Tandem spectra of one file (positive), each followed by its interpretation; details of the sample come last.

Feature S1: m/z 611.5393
57.070:100[C4H9+] 71.085:100[C5H11+] 611.540:74[C41H71O3+ (precursor)] 85.101:53[C6H13+] 57.034:34[C3H5O+] 99.117:20[C7H15+] 100.119:19 119.085:18[C9H11+] 75.044:13[C3H7O2+] 117.091:12[C6H13O2+] 177.160:10 83.084:10 380.691:10 143.086:10[C11H11+] 267.211:9[C20H27+] 111.117:9[C8H15+] 139.145:8 136.062:8 171.116:7[C13H15+] 525.835:7 594.614:7 594.583:6
What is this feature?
Best ion formula, uncertain: C41H71O3+. tR 14.5 min.

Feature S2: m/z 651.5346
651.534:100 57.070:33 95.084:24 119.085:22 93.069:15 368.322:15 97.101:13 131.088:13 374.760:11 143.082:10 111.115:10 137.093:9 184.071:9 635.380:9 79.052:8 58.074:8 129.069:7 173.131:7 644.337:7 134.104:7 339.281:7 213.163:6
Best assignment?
Best ion formula, uncertain: C43H71O4+. tR 14.5 min.

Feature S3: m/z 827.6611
86.096:100[C5H12N+] 146.981:48[C2H5NaO4P+] 71.085:20[C5H11+] 184.073:19 60.044:15[C2H6NO+] 57.070:14[C4H9+] 87.100:11 644.598:10 71.072:9 645.599:7 147.985:6 104.105:5 74.062:5 83.086:5[C6H11+] 124.997:4 234.945:4 283.280:4
Identity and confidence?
Tentatively the lipid SM 40:0;O3 (C45H93N2O7P, [M+Na]+). A better scan would help confirm this. tR 14.6 min.

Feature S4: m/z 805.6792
184.073:100[C5H15NO4P+] 805.677:21[C45H94N2O7P+ (precursor)] 185.077:7 623.536:4[C35H76O6P+]
Annotation?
Best ion formula, uncertain: C45H94N2O7P+. tR 14.6 min.

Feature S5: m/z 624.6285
57.070:100[C4H9+] 340.355:43 58.065:39[C3H8N+] 67.054:39[C5H7+] 95.086:32[C7H11+] 91.054:31[C7H7+] 73.027:27 81.070:25[C6H9+] 184.082:23 55.054:22[C4H7+] 109.102:21[C8H13+] 102.092:21[C5H12NO+] 71.085:18[C5H11+] 88.075:17[C4H10NO+] 69.069:15 119.085:15[C9H11+] 85.100:15 79.053:15 97.065:14[C6H9O+] 89.059:14 87.044:13[C4H7O2+] 121.099:12
Which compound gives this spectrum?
Best ion formula, uncertain: C40H82NO3+. A better scan would help confirm this. tR 14.7 min.

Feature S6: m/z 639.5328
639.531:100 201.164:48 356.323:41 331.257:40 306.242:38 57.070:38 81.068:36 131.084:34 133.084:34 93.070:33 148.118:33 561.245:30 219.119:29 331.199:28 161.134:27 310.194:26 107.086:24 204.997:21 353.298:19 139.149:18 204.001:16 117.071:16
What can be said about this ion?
Best ion formula, uncertain: C40H72NaO4+. tR 14.8 min.

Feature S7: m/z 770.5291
184.073:100 57.070:85[C4H9+] 207.998:62[C3H8NNaO6P+] 71.086:29[C5H11+] 81.070:29[C6H9+] 97.101:23[C7H13+] 85.101:22[C6H13+] 138.054:21[C7H8NO2+] 110.019:20 587.535:18[C37H72NaO3+] 165.162:18 120.967:17 57.033:16[C3H5O+] 69.068:16 417.201:14 189.165:14 588.543:14 92.055:14 189.985:13 133.085:13 195.000:13 684.503:12
What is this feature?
Best ion formula, uncertain: C40H78NNaO9P+. This ion alone may not settle the call. tR 14.8 min.

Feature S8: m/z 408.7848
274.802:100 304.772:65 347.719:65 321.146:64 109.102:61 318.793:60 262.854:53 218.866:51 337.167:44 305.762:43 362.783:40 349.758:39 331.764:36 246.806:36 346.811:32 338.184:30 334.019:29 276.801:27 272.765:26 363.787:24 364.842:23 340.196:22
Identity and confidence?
Reads as inorganic or metal-containing ion. tR 15.2 min.

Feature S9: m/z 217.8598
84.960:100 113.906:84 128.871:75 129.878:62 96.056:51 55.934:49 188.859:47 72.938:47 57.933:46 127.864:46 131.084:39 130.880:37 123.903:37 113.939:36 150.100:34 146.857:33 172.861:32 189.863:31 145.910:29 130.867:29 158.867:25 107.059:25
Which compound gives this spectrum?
Reads as inorganic or metal-containing ion. tR 15.3 min.

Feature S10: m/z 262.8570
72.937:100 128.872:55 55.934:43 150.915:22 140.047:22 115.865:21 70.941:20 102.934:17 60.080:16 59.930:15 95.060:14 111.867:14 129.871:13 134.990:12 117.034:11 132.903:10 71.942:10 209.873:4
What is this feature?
Reads as inorganic or metal-containing ion. tR 15.3 min.

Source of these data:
Sample origin: Tunicata
MS platform: 6545 Q-TOF LC/MS
Preparation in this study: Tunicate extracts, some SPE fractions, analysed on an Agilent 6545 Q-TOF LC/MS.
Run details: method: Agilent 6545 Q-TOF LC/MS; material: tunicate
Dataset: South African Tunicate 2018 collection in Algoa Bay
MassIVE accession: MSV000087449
